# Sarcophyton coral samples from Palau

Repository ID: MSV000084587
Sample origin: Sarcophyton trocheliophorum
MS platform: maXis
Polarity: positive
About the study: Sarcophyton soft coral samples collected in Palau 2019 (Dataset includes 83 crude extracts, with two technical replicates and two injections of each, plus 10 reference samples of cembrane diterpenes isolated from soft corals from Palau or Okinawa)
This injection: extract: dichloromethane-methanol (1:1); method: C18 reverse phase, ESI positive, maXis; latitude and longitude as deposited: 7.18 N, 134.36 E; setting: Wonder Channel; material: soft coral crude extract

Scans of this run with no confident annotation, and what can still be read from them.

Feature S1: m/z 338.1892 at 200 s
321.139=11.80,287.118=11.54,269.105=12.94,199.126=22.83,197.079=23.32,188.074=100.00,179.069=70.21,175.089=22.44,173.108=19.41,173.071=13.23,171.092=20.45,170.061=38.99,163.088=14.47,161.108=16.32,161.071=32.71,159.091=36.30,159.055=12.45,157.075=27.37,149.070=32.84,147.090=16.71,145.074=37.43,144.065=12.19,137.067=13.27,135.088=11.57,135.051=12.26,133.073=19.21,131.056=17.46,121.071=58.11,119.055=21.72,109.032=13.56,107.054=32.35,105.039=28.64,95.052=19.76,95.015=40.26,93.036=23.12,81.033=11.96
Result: Low-mass fragments fit 81.033 C5H5O+.

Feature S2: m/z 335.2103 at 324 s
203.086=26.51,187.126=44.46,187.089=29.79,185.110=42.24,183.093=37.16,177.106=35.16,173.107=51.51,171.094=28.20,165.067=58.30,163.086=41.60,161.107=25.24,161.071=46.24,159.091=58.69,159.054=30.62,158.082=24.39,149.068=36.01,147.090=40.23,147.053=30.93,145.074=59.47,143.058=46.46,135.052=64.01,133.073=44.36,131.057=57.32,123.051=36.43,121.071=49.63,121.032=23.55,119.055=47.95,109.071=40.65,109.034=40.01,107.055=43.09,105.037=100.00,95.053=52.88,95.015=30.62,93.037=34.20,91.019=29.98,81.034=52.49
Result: Low-mass fragments fit 173.107 C11H13N2+, 161.107 C10H13N2+, 81.034 C5H5O+.

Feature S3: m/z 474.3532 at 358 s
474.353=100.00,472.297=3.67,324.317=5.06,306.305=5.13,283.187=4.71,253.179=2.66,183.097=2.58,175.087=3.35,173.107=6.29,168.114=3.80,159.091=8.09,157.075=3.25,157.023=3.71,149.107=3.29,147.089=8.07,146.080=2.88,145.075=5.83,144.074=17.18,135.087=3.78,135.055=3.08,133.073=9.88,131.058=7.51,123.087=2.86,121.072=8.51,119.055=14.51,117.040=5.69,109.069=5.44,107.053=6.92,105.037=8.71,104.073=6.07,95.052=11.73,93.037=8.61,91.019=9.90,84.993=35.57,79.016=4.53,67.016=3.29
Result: Low-mass fragments fit 173.107 C11H13N2+, 149.107 C9H13N2+.

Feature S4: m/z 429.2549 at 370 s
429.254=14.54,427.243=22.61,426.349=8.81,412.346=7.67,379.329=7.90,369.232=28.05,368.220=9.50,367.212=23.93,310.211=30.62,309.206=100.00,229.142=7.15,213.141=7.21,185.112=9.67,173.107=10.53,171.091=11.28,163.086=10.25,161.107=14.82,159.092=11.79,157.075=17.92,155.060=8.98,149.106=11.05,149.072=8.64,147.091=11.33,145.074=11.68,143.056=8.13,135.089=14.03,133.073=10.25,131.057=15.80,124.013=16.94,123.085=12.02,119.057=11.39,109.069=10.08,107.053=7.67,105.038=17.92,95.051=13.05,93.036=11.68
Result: Losses from the precursor: C2H4O2 to 369.232. Low-mass fragments fit 173.107 C11H13N2+, 171.091 C11H11N2+, 161.107 C10H13N2+.

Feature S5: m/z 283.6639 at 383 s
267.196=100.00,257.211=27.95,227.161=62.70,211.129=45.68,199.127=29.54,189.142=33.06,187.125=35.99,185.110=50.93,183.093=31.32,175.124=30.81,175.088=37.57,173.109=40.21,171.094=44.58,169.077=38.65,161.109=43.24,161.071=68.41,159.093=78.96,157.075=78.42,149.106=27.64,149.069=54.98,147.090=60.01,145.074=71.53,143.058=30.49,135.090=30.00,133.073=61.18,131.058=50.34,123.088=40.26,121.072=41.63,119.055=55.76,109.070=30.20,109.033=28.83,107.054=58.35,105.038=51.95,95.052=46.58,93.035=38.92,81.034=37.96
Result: Low-mass fragments fit 81.034 C5H5O+.

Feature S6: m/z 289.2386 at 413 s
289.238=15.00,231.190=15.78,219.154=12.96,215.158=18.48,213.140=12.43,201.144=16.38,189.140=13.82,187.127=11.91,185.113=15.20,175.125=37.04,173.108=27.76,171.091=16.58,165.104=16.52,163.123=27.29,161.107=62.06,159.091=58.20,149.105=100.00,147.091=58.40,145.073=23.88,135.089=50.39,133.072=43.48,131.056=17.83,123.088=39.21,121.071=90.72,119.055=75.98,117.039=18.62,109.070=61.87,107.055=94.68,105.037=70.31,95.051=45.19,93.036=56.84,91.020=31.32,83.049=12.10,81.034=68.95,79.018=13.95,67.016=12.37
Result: Low-mass fragments fit 163.123 C10H15N2+, 161.107 C10H13N2+, 81.034 C5H5O+, 79.018 C5H3O+.

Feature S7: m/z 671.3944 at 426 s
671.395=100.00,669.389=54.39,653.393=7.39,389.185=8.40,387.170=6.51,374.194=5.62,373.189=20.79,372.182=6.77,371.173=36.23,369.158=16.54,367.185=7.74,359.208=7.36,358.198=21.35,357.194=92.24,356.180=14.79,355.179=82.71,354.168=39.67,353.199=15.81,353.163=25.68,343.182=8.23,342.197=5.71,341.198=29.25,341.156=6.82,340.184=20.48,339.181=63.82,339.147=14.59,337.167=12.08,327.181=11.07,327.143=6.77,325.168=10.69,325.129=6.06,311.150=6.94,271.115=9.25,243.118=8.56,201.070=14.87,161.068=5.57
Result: Formula candidates: C34H59N2O9S+ 0.22.

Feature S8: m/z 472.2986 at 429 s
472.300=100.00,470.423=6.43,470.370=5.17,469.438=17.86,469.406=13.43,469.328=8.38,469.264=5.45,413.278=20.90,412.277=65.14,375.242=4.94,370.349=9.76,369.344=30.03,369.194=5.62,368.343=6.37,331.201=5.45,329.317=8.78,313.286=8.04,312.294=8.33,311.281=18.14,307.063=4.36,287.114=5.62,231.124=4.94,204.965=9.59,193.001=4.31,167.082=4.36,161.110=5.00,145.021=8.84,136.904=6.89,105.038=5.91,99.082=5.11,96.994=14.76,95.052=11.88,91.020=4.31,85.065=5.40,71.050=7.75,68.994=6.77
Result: Losses from the precursor: C2H4O2 to 412.277. Low-mass fragments fit 167.082 C8H11N2O2+, 85.065 C5H9O+.

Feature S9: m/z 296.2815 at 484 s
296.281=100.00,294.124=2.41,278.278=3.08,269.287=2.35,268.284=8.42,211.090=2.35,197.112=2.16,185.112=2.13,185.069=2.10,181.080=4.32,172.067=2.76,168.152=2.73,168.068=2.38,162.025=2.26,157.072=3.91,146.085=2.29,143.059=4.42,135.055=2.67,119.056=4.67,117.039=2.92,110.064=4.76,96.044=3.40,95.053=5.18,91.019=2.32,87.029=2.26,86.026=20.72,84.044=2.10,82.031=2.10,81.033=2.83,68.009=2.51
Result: Low-mass fragments fit 96.044 C5H6NO+, 84.044 C4H6NO+, 81.033 C5H5O+.

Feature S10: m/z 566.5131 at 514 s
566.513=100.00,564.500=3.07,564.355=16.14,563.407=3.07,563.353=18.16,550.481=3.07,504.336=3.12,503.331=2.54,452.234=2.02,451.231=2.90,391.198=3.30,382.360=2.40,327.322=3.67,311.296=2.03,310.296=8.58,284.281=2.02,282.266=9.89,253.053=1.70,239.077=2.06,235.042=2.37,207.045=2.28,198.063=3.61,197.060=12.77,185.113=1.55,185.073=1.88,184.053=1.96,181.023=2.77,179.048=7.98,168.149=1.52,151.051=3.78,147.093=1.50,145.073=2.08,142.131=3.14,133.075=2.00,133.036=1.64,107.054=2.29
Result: Low-mass fragments fit 168.149 C9H18N3+.

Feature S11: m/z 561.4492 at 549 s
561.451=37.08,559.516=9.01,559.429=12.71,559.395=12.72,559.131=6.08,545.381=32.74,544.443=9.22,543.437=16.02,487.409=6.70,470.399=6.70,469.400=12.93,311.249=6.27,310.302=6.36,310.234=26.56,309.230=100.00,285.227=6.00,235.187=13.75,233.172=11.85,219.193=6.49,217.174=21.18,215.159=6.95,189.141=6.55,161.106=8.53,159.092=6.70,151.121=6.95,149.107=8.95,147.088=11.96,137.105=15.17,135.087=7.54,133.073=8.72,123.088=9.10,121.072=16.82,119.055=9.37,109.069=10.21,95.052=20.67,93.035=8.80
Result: Losses from the precursor: H2O to 543.437.

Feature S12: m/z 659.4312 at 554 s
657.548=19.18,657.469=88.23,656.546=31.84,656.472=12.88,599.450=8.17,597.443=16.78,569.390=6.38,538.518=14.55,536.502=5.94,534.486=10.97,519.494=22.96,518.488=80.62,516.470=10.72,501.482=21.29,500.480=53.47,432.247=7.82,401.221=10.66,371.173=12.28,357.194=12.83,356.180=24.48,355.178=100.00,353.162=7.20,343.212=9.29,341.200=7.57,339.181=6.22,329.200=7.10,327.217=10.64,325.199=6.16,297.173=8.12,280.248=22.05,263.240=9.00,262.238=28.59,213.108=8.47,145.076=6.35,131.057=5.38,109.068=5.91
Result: Low-mass fragments fit 145.076 C9H9N2+.

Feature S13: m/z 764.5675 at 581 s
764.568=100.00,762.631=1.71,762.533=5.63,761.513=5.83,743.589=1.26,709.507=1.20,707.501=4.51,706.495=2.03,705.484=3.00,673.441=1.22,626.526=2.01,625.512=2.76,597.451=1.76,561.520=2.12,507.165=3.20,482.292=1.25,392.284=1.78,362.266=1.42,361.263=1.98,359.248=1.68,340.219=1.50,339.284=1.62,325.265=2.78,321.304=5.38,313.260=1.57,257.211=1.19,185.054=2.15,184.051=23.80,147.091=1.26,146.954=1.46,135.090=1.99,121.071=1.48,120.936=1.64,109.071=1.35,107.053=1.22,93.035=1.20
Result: The ion is C42H79NNaO9+. Another ion of the same compound would help confirm this.

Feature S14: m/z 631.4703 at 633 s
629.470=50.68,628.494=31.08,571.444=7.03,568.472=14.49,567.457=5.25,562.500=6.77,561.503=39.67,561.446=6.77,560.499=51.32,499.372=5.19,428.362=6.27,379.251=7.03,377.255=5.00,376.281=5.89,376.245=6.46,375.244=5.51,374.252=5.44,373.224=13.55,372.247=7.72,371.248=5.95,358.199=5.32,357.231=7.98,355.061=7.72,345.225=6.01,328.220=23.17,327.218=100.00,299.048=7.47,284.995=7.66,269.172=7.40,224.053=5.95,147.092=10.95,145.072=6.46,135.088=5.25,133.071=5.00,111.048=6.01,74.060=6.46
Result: Low-mass fragments fit 74.060 C3H8NO+.

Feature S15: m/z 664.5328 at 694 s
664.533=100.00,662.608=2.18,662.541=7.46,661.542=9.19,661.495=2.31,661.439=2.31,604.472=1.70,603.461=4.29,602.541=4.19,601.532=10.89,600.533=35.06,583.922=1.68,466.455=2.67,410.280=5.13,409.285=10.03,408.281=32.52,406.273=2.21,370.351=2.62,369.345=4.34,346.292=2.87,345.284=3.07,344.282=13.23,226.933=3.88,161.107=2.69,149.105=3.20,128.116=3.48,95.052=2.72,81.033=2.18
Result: Low-mass fragments fit 161.107 C10H13N2+, 81.033 C5H5O+.
